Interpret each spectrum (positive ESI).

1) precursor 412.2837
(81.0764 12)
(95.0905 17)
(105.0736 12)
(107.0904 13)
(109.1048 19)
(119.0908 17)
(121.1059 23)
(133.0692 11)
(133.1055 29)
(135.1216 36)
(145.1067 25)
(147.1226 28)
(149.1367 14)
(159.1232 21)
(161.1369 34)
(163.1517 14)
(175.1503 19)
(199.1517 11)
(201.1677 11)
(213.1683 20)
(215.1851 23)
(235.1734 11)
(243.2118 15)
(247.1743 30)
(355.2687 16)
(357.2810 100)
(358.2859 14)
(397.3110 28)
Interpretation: Best ion formula, uncertain: C26H38NO3+. The call may need more than this one scan. Some main peaks are unassigned, so the spectrum may be mixed. RT = 6.3 min

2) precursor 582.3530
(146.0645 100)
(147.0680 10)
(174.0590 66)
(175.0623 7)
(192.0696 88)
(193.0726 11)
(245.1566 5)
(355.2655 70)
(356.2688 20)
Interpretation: Best ion formula, uncertain: C30H50N3O6S+. What was isolated is the M+2 isotope of that ion. (p = 0.57). RT = 6.3 min

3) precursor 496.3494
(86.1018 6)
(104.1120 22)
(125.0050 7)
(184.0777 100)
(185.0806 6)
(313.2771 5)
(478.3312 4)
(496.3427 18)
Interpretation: Best ion formula, uncertain: C24H50NO9+. The call may need more than this one scan. (p = 0.59). RT = 6.7 min.
Peaks: 184.0777 C12H10NO+; 313.2771 C19H37O3+ (C5H13NO6 lost)

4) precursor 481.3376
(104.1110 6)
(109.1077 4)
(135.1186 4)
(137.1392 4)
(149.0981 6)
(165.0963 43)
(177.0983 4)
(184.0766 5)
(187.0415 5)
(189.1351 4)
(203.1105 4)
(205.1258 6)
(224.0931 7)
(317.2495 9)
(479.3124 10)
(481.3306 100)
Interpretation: Small ions: 149.0981 C10H13O+, 135.1186 C10H15+. Formula: undetermined. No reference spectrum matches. RT = 7.1 min

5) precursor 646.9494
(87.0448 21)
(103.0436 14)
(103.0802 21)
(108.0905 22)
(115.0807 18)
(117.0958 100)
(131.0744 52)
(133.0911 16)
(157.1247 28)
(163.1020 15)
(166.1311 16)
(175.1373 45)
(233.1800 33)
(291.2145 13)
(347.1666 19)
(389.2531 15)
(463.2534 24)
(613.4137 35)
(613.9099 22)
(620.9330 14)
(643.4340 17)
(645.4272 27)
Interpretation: Small ions: 87.0448 C4H7O2+. Formula: undetermined. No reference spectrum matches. RT = 7.8 min

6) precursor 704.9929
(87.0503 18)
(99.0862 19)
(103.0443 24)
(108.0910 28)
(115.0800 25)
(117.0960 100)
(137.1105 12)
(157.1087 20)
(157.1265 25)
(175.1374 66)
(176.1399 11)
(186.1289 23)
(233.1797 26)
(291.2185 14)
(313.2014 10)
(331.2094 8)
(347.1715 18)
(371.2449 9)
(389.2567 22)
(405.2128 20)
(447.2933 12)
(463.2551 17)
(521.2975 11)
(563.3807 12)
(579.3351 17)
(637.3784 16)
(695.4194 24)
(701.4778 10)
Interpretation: Candidate ion formulas, none certain: C19H22BrF3KN4O14+, score 0.50. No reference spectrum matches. RT = 8.2 min

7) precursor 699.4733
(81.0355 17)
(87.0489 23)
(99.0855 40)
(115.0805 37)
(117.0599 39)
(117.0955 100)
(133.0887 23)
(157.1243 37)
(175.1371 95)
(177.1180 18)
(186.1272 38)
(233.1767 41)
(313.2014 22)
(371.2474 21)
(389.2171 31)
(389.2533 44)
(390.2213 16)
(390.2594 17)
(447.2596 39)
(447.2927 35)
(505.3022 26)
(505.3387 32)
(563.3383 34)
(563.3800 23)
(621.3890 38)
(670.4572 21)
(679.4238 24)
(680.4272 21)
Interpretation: Small ions: 81.0355 C5H5O+. Formula: undetermined. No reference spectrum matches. RT = 8.7 min

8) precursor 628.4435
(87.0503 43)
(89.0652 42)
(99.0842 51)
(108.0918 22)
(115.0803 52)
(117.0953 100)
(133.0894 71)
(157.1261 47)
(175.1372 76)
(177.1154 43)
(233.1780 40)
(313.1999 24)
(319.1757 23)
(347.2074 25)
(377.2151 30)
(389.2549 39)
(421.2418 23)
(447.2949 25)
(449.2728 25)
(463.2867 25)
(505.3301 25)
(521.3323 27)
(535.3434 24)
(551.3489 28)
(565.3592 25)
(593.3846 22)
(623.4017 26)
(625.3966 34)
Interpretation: Reads as siloxane background ion. A better scan would help confirm this. (p = 0.93). RT = 9.0 min

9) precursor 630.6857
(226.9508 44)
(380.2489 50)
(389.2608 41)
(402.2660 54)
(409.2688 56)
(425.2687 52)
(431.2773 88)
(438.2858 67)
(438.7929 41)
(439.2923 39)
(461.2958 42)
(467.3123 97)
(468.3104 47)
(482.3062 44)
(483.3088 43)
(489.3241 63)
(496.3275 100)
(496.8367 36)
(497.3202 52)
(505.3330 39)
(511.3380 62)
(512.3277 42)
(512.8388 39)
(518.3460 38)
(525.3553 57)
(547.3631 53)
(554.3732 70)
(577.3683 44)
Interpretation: Reads as inorganic or metal-containing ion. A better scan would help confirm this. (p = 0.67). RT = 11.6 min

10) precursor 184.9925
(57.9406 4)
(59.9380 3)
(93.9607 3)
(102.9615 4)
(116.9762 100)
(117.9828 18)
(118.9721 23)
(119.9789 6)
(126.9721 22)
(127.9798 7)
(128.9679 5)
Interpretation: Reads as inorganic or metal-containing ion. (p = 0.80). RT = 12.4 min

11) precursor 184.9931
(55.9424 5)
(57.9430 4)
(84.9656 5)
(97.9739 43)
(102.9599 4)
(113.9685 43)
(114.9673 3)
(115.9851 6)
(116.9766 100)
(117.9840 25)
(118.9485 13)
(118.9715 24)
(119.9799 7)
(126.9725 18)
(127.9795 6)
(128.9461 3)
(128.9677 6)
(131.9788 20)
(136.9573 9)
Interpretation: Reads as inorganic or metal-containing ion. (p = 0.80). RT = 12.4 min

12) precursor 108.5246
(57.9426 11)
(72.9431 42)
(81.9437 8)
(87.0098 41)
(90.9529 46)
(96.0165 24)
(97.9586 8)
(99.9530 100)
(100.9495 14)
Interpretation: Reads as inorganic or metal-containing ion. (p = 0.80). RT = 12.4 min

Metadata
Sample origin: Mus musculus
Acquired on: impact
Extract: 50% methanol
Infection phase: post
Time: day 17 post-infection
Method: LC-MS C18 positive ESI, maXis Impact
Health: Chagas disease (infected)
Treatment: Trypanosoma cruzi infection (CL+Luc)
Latitude and longitude as deposited: 32.84 N, 117.26 W
Material: feces
